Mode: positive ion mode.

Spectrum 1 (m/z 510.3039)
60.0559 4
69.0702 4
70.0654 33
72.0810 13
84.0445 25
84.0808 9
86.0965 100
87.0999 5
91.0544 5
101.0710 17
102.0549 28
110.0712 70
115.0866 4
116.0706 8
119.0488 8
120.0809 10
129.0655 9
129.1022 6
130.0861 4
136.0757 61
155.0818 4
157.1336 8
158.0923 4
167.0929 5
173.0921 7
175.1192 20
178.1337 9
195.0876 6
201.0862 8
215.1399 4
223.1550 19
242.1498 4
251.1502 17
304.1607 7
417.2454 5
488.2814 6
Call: Ion C23H40N7O6+, likely [M+H]+ of C23H39N7O6; structure open. This scan alone may not settle the call. Estimated probability 0.70. Observed at 149 s.
Fragment ions: 69.0702 = C5H9+ | 70.0654 = C4H8N+ | 72.0810 = C4H10N+ | 84.0445 = C4H6NO+ | 84.0808 = C5H10N+ | 86.0965 = C5H12N+ | 91.0544 = C7H7+ | 101.0710 = C4H9N2O+ | 102.0549 = C4H8NO2+ | 110.0712 = C5H8N3+ | 115.0866 = C5H11N2O+ | 116.0706 = C5H10NO2+ | 119.0488 = C8H7O+ | 120.0809 = C8H10N+ | 129.0655 = C5H9N2O2+ | 136.0757 = C8H10NO+ | 155.0818 = C7H11N2O2+ | 157.1336 = C8H17N2O+ | 158.0923 = C6H12N3O2+ | 167.0929 = C7H11N4O+ | 173.0921 = C7H13N2O3+ | 175.1192 = C6H15N4O2+ | 178.1337 = C10H16N3+ | 195.0876 = C8H11N4O2+ | 201.0862 = C8H13N2O4+ | 215.1399 = C10H19N2O3+ | 251.1502 = C12H19N4O2+ | 304.1607 = C11H22N5O5+ | 417.2454 = C17H33N6O6+

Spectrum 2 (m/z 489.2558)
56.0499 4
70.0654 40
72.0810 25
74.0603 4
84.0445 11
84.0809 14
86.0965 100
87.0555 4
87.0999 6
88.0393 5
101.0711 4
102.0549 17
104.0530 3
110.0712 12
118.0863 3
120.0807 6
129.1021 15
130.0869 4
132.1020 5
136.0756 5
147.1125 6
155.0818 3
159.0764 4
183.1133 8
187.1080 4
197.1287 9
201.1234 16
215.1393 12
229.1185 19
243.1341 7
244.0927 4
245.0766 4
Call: Best ion formula, uncertain: C21H37N4O9+. This scan alone may not settle the call. Estimated probability 0.90. Observed at 150 s.
Fragment ions: 70.0654 = C4H8N+ | 72.0810 = C4H10N+ | 84.0445 = C4H6NO+ | 84.0809 = C5H10N+ | 86.0965 = C5H12N+ | 87.0555 = C3H7N2O+ | 88.0393 = C3H6NO2+ | 102.0549 = C4H8NO2+ | 110.0712 = C5H8N3+ | 120.0807 = C8H10N+ | 132.1020 = C6H14NO2+ | 136.0756 = C8H10NO+ | 147.1125 = C6H15N2O2+ | 183.1133 = C9H15N2O2+ | 197.1287 = C10H17N2O2+ | 201.1234 = C9H17N2O3+ | 215.1393 = C10H19N2O3+ | 229.1185 = C10H17N2O4+ | 243.1341 = C11H19N2O4+

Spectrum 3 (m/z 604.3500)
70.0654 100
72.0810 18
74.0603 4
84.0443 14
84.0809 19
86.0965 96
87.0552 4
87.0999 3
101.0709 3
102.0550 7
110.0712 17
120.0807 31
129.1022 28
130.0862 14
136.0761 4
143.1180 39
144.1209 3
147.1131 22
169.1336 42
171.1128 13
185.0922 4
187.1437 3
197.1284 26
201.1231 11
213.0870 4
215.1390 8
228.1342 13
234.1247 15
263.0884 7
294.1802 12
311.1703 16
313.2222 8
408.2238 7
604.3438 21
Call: By mass alone: 171.1128 C8H15N2O2+, 169.1336 C9H17N2O+, 147.1131 C6H15N2O2+, 143.1180 C7H15N2O+, 130.0862 C6H12NO2+, 120.0807 C8H10N+, 110.0712 C5H8N3+, 102.0550 C4H8NO2+, 86.0965 C5H12N+, 84.0809 C5H10N+, 84.0443 C4H6NO+, 72.0810 C4H10N+, 70.0654 C4H8N+. Commonly read as 120.0807 (phenylalanine immonium), 110.0712 (histidine immonium), 86.0965 (leucine or isoleucine immonium), though other structures fit. Formula: undetermined. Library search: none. Observed at 151 s.

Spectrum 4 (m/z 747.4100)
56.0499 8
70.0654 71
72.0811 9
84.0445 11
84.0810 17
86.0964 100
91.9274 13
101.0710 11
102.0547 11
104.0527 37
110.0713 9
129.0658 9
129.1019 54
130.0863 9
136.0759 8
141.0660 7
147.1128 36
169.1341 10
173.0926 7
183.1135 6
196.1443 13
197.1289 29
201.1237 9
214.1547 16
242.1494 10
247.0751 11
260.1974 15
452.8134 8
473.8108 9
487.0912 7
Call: Ion C32H59N8O10S+, likely [M+H]+ of C32H58N8O10S; structure open. This scan alone may not settle the call. Estimated probability 0.73. Observed at 154 s.
Fragment ions: 56.0499 = C3H6N+ | 70.0654 = C4H8N+ | 72.0811 = C4H10N+ | 84.0445 = C4H6NO+ | 84.0810 = C5H10N+ | 86.0964 = C5H12N+ | 101.0710 = C4H9N2O+ | 102.0547 = C4H8NO2+ | 104.0527 = C4H10NS+ | 110.0713 = C5H8N3+ | 129.0658 = C5H9N2O2+ | 130.0863 = C6H12NO2+ | 136.0759 = C8H10NO+ | 141.0660 = C6H9N2O2+ | 147.1128 = C6H15N2O2+ | 169.1341 = C9H17N2O+ | 173.0926 = C7H13N2O3+ | 196.1443 = C10H18N3O+ | 201.1237 = C9H17N2O3+ | 214.1547 = C10H20N3O2+ | 242.1494 = C11H20N3O3+ | 260.1974 = C12H26N3O3+

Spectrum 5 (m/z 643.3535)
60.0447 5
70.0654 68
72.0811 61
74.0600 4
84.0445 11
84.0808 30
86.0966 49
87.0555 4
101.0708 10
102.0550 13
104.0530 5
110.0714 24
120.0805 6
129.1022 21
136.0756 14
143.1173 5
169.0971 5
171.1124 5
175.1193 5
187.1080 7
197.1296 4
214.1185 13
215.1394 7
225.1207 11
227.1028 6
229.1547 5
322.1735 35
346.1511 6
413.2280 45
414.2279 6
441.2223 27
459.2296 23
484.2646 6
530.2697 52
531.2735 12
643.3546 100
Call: Ion C29H48N8NaO7+, likely [M+Na]+ of C29H48N8O7; structure open. Class: Polypeptides. This ion alone may not settle the call. Estimated probability 0.82. Observed at 154 s.
Fragment ions: 60.0447 = C2H6NO+ | 70.0654 = C4H8N+ | 72.0811 = C4H10N+ | 74.0600 = C3H8NO+ | 84.0445 = C4H6NO+ | 84.0808 = C5H10N+ | 86.0966 = C5H12N+ | 87.0555 = C3H7N2O+ | 101.0708 = C4H9N2O+ | 102.0550 = C4H8NO2+ | 110.0714 = C5H8N3+ | 120.0805 = C8H10N+ | 136.0756 = C8H10NO+ | 143.1173 = C7H15N2O+ | 169.0971 = C8H13N2O2+ | 171.1124 = C8H15N2O2+ | 175.1193 = C6H15N4O2+ | 187.1080 = C8H15N2O3+ | 214.1185 = C9H16N3O3+ | 215.1394 = C10H19N2O3+ | 227.1028 = C10H15N2O4+ | 229.1547 = C11H21N2O3+ | 346.1511 = C16H20N5O4+ | 414.2279 = C24H32NO5+ | 484.2646 = C22H35N7NaO4+ | 530.2697 = C23H37N7NaO6+ | 643.3546 = C29H48N8NaO7+ (precursor)

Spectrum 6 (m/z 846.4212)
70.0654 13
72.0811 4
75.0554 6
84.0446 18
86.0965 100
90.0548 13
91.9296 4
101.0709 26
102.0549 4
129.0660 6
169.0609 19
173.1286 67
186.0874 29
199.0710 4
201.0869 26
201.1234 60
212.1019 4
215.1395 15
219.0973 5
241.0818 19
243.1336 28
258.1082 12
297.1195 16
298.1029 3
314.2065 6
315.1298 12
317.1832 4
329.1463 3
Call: Best ion formula, uncertain: C35H60N9O15+. Class: Carboxylic acids and derivatives. Estimated probability 0.89. Observed at 154 s.
Fragment ions: 70.0654 = C4H8N+ | 72.0811 = C4H10N+ | 75.0554 = C2H7N2O+ | 84.0446 = C4H6NO+ | 86.0965 = C5H12N+ | 90.0548 = C3H8NO2+ | 101.0709 = C4H9N2O+ | 102.0549 = C4H8NO2+ | 129.0660 = C5H9N2O2+ | 169.0609 = C7H9N2O3+ | 173.1286 = C8H17N2O2+ | 186.0874 = C7H12N3O3+ | 201.0869 = C8H13N2O4+ | 201.1234 = C9H17N2O3+ | 215.1395 = C10H19N2O3+ | 219.0973 = C8H15N2O5+ | 241.0818 = C10H13N2O5+ | 243.1336 = C11H19N2O4+ | 258.1082 = C10H16N3O5+ | 314.2065 = C15H28N3O4+

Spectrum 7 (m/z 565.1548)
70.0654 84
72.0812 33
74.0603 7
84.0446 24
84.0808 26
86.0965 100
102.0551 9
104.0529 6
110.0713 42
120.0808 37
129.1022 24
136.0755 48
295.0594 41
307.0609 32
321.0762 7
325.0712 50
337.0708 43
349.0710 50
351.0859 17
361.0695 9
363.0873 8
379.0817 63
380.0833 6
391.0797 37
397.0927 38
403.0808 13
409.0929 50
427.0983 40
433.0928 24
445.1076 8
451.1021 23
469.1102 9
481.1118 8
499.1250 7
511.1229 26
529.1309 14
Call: Precursor loses 3 H2O to 511.1229. By mass alone: 120.0808 C8H10N+, 110.0713 C5H8N3+, 102.0551 C4H8NO2+, 86.0965 C5H12N+, 84.0808 C5H10N+, 84.0446 C4H6NO+, 74.0603 C3H8NO+, 72.0812 C4H10N+, 70.0654 C4H8N+. Commonly read as 120.0808 (phenylalanine immonium), 110.0713 (histidine immonium), 86.0965 (leucine or isoleucine immonium), though other structures fit. Formula: undetermined. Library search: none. Observed at 155 s.

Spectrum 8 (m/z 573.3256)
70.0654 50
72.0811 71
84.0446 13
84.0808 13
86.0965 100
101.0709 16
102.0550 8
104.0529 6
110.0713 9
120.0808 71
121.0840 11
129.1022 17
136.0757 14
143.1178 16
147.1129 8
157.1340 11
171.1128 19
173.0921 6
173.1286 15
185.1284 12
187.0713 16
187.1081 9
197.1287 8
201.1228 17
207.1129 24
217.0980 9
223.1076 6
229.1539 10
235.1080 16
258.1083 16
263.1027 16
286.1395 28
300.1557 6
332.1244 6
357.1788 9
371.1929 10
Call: Best ion formula, uncertain: C25H45N6O9+. This scan alone may not settle the call. Estimated probability 0.59. Observed at 155 s.
Fragment ions: 70.0654 = C4H8N+ | 72.0811 = C4H10N+ | 84.0446 = C4H6NO+ | 84.0808 = C5H10N+ | 86.0965 = C5H12N+ | 101.0709 = C4H9N2O+ | 102.0550 = C4H8NO2+ | 110.0713 = C5H8N3+ | 120.0808 = C8H10N+ | 136.0757 = C8H10NO+ | 143.1178 = C7H15N2O+ | 147.1129 = C6H15N2O2+ | 157.1340 = C8H17N2O+ | 171.1128 = C8H15N2O2+ | 173.0921 = C7H13N2O3+ | 173.1286 = C8H17N2O2+ | 185.1284 = C9H17N2O2+ | 187.0713 = C7H11N2O4+ | 187.1081 = C8H15N2O3+ | 197.1287 = C10H17N2O2+ | 201.1228 = C9H17N2O3+ | 207.1129 = C11H15N2O2+ | 217.0980 = C12H13N2O2+ | 223.1076 = C11H15N2O3+ | 229.1539 = C11H21N2O3+ | 235.1080 = C12H15N2O3+ | 258.1083 = C10H16N3O5+ | 263.1027 = C13H15N2O4+ | 286.1395 = C12H20N3O5+ | 300.1557 = C13H22N3O5+ | 371.1929 = C16H27N4O6+

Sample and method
Species: Mus musculus
Mass spectrometer: Q Exactive
Preparation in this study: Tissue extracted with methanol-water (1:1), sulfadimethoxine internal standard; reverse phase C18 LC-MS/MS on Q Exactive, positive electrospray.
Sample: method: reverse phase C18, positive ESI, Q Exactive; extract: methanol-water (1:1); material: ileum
Project: ABX 3D Mouse Plates 1-16
